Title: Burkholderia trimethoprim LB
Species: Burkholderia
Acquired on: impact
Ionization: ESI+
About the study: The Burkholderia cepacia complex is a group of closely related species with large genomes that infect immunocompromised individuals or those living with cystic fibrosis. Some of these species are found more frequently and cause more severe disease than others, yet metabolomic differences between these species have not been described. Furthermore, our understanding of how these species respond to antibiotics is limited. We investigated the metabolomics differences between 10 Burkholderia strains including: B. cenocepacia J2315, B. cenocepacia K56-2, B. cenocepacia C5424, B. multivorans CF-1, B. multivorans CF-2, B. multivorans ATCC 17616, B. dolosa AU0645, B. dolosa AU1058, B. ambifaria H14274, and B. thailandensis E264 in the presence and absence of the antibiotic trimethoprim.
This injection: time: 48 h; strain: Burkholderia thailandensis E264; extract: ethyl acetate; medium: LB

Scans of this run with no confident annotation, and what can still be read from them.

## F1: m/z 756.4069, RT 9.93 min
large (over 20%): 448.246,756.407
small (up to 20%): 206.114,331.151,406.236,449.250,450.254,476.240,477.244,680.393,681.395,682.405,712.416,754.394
Ranked ion formulas (unconfirmed): C45H58NO9+ (score 0.10, explains 100%).

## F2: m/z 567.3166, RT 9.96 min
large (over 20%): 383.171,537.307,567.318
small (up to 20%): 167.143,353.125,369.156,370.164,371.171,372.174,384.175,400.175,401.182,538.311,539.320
Mass differences fit CO to 539.320, CH2O to 537.307. Small ions: 167.143 C11H19O+. Ranked ion formulas (unconfirmed): C27H53O8P2+ (score 0.35, explains 100%).

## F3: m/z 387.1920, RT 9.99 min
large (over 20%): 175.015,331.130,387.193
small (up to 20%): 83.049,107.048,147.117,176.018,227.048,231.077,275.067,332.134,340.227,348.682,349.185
Ion formula probably C19H32O6P+. (p = 0.66).
Possible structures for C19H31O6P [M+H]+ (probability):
  CC(C)(C)c1ccc(OP2(=O)OCC(CO)(CO)CO2)c(C(C)(C)C)c1 (in silico) (18%)
  none of these (82%)
Fragment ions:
  83.049 = C5H7O+
  107.048 = C7H7O+
  175.015 = C6H8O4P+
  231.077 = C10H16O4P+
  275.067 = C11H16O6P+
  331.130 = C15H24O6P+ (loss of C4H8)
  387.193 = C19H32O6P+ precursor

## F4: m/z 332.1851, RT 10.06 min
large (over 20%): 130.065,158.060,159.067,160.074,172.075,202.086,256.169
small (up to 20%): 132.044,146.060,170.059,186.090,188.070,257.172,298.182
Ranked ion formulas (unconfirmed): C19H26NO4+ (score 0.54, explains 90%). If C19H26NO4+: fragment formulas: 256.169 C17H22NO+, 202.086 C12H12NO2+, 188.070 C11H10NO2+, 186.090 C12H12NO+, 172.075 C11H10NO+, 170.059 C11H8NO+, 160.074 C10H10NO+, 158.060 C10H8NO+.

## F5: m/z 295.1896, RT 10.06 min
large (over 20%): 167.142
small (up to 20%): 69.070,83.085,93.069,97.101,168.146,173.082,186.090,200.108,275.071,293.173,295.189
Ion formula probably C17H27O4+. (p = 0.64).
Fragment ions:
  69.070 = C5H9+
  83.085 = C6H11+
  93.069 = C7H9+
  97.101 = C7H13+
  167.142 = C11H19O+
  295.189 = C17H27O4+ precursor

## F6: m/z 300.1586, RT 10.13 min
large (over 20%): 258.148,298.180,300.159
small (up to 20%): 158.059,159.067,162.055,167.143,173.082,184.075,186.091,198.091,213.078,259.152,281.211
Likely formula C18H21NO3 ([M+H]+, ion C18H22NO3+). (p = 0.74).
Fragment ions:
  158.059 = C10H8NO+
  162.055 = C9H8NO2+
  184.075 = C12H10NO+
  186.091 = C12H12NO+
  198.091 = C13H12NO+
  258.148 = C16H20NO2+ (loss of C2H2O)
  300.159 = C18H22NO3+ precursor

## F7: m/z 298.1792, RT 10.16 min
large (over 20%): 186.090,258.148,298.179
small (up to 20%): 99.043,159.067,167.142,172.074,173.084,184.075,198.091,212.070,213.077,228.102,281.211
Ranked ion formulas (unconfirmed): C19H24NO2+ (score 0.80, explains 76%). Top candidate: [M+H]+ of C19H23NO2. If C19H24NO2+: peaks explained: 258.148 C16H20NO2+, 228.102 C14H14NO2+, 212.070 C13H10NO2+, 198.091 C13H12NO+, 186.090 C12H12NO+, 184.075 C12H10NO+, 172.074 C11H10NO+, 167.142 C11H19O+, 99.043 C5H7O2+.

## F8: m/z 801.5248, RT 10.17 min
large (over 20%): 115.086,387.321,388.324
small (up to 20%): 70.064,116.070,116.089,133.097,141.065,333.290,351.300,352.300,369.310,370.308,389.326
Small ions: 116.070 C5H10NO2+, 115.086 C5H11N2O+.

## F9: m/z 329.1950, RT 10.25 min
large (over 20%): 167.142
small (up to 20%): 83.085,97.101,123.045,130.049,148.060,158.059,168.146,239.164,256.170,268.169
Mass differences fit C6H10O5 to 167.142. Small ions: 83.085 C6H11+. Ranked ion formulas (unconfirmed): C18H25N4O2+ (score 0.46, explains 72%).

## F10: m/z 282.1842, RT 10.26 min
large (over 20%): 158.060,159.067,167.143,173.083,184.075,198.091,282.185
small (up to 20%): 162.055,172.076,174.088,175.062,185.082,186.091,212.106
Ranked ion formulas (unconfirmed): C19H24NO+ (score 0.89, explains 81%). Top candidate: [M+H]+ of C19H23NO. If C19H24NO+: assigned ions: 212.106 C14H14NO+, 198.091 C13H12NO+, 186.091 C12H12NO+, 184.075 C12H10NO+, 172.076 C11H10NO+, 167.143 C11H19O+, 158.060 C10H8NO+.

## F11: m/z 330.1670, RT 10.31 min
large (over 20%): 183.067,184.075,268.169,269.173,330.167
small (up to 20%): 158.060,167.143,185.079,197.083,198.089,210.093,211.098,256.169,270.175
Ion formula probably C19H24NO4+. (p = 0.74).
Possible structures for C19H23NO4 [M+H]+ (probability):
  COc1cc2ccnc3c2c(c1OC)CC1CC(O)C(OC)CC31 (13%)
  COc1ccc2nccc(CCC3(O)CCCCC3C(=O)O)c2c1 (4%)
  none of these (83%)
Fragment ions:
  167.143 = C11H19O+
  183.067 = C12H9NO+•
  184.075 = C12H10NO+
  197.083 = C13H11NO+•
  198.089 = C13H12NO+
  268.169 = C18H22NO+ (loss of CH2O3)
  330.167 = C19H24NO4+ precursor

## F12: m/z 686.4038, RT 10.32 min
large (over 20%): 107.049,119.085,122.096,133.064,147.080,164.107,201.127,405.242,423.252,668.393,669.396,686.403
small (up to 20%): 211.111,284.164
Mass differences fit H2O to 668.393. Small ions: 164.107 C10H14NO+, 122.096 C8H12N+, 119.085 C9H11+. Ranked ion formulas (unconfirmed): C42H56NO7+ (score 0.34, explains 100%).

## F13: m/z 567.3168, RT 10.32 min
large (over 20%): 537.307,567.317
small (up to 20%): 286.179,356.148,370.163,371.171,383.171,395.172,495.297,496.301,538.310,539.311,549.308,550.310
Mass differences fit H2O to 549.308, CH2O to 537.307.

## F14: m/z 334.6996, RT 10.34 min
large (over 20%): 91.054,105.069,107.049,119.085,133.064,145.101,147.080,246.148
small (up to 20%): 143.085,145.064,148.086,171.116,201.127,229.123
Small ions: 119.085 C9H11+, 105.069 C8H9+, 91.054 C7H7+.

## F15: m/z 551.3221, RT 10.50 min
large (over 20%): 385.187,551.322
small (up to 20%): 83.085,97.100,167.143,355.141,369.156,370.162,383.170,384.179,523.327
Mass differences fit CO to 523.327. Small ions: 167.143 C11H19O+, 97.100 C7H13+, 83.085 C6H11+.
